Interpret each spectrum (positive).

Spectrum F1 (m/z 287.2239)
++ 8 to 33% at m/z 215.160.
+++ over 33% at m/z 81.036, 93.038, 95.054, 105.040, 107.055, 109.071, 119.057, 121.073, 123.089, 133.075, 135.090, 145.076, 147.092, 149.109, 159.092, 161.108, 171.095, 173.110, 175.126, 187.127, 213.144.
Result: Fragments with one fitting formula: 159.092 C10H11N2+, 147.092 C9H11N2+, 145.076 C9H9N2+. Possible markers: 159.092 (tryptophan immonium). Observed at 308 s.

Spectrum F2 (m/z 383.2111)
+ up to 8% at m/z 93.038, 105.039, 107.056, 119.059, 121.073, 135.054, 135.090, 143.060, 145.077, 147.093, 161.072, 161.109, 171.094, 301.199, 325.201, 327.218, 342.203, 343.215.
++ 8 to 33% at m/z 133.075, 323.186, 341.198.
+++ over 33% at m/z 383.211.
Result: Best ion formula, uncertain: C26H27N2O+. Possibly formed in the source. Observed at 304 s.

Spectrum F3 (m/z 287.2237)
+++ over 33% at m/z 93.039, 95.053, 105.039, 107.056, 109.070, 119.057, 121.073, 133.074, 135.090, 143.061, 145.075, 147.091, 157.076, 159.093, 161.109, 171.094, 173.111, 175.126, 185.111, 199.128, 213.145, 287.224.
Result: Fragments with one fitting formula: 157.076 C10H9N2+, 147.091 C9H11N2+, 143.061 C9H7N2+. Observed at 299 s.

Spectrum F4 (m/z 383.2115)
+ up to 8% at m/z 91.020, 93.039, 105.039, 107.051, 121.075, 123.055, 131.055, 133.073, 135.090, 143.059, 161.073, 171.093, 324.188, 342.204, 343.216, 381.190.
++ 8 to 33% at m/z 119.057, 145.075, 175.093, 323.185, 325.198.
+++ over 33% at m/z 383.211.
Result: Best ion formula, uncertain: C26H27N2O+. Possibly formed in the source. Observed at 309 s.

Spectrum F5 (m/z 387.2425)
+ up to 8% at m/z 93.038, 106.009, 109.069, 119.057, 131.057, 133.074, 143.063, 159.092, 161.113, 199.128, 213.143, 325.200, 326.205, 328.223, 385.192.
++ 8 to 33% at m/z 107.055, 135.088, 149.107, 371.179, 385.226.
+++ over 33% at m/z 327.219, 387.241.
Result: Fragments with one fitting formula: 159.092 C10H11N2+. Observed at 302 s.

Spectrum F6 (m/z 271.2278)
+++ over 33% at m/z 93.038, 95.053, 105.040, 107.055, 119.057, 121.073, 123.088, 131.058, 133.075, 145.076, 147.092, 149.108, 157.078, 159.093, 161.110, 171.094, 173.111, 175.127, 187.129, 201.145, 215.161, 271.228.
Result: No confident match or formula. Observed at 313 s.

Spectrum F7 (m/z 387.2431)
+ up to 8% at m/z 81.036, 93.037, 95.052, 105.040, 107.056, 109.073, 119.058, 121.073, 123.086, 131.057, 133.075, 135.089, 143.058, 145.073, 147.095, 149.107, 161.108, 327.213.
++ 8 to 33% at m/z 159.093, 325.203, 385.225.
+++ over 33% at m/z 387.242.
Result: Fragments with one fitting formula: 161.108 C10H13N2+. Observed at 298 s.

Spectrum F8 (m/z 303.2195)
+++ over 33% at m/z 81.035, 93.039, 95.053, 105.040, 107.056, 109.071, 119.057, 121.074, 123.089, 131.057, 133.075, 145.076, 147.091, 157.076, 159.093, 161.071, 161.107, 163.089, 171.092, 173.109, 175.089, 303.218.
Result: Fragments with one fitting formula: 161.107 C10H13N2+, 157.076 C10H9N2+, 147.091 C9H11N2+, 145.076 C9H9N2+. Observed at 307 s.

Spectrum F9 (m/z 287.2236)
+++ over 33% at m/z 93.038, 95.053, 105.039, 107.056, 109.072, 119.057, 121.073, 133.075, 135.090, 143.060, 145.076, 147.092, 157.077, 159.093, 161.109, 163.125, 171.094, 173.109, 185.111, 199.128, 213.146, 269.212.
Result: Losses from the precursor: H2O to 269.212. Fragments with one fitting formula: 147.092 C9H11N2+, 145.076 C9H9N2+, 143.060 C9H7N2+. Observed at 305 s.

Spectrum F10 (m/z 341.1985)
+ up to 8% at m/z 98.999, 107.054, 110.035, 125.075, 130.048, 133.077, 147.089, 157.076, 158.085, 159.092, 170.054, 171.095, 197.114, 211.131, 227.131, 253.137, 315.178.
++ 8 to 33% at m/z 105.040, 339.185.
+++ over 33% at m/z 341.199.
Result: Fragments with one fitting formula: 159.092 C10H11N2+, 157.076 C10H9N2+, 110.035 C4H4N3O+. Possible markers: 159.092 (tryptophan immonium). Observed at 299 s.

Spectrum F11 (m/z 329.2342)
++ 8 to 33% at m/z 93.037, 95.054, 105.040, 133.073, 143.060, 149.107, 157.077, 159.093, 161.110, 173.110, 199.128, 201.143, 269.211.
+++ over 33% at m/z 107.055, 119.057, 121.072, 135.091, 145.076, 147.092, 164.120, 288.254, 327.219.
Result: Losses from the precursor: C2H4O2 to 269.211. Fragments with one fitting formula: 149.107 C9H13N2+, 147.092 C9H11N2+, 145.076 C9H9N2+. Observed at 312 s.

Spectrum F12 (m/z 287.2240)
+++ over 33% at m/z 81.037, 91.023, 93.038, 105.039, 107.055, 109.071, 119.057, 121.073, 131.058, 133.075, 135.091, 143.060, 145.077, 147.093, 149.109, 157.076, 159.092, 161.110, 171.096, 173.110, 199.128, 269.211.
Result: Fragments with one fitting formula: 159.092 C10H11N2+, 157.076 C10H9N2+, 145.077 C9H9N2+. Possible markers: 159.092 (tryptophan immonium). Observed at 302 s.

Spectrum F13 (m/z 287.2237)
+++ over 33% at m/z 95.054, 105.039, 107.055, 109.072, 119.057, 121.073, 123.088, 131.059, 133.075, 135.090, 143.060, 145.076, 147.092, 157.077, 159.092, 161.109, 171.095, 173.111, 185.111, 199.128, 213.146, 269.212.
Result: Losses from the precursor: H2O to 269.212. Fragments with one fitting formula: 147.092 C9H11N2+, 145.076 C9H9N2+, 143.060 C9H7N2+. Observed at 304 s.

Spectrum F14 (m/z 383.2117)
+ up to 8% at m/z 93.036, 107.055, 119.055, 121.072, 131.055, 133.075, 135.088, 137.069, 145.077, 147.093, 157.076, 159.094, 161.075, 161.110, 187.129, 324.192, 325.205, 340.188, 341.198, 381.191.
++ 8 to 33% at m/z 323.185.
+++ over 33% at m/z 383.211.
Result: Best ion formula, uncertain: C26H27N2O+. Possibly formed in the source. Observed at 307 s.

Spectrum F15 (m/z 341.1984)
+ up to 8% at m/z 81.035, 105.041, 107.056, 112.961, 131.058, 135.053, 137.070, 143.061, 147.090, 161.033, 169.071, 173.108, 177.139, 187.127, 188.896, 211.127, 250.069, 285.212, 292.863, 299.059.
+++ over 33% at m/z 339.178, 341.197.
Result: Fragments with one fitting formula: 173.108 C11H13N2+, 143.061 C9H7N2+. Observed at 307 s.

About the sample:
Sample origin: Sarcophyton glaucum
Mass spectrometer: maXis
Sample metadata: latitude and longitude as deposited: 7.31 N, 134.52 E; extract: dichloromethane-methanol (1:1); genotype: clade F; method: C18 reverse phase, ESI positive, maXis; material: soft coral tissue, dried
Dataset: Sarcophyton coral samples from Palau
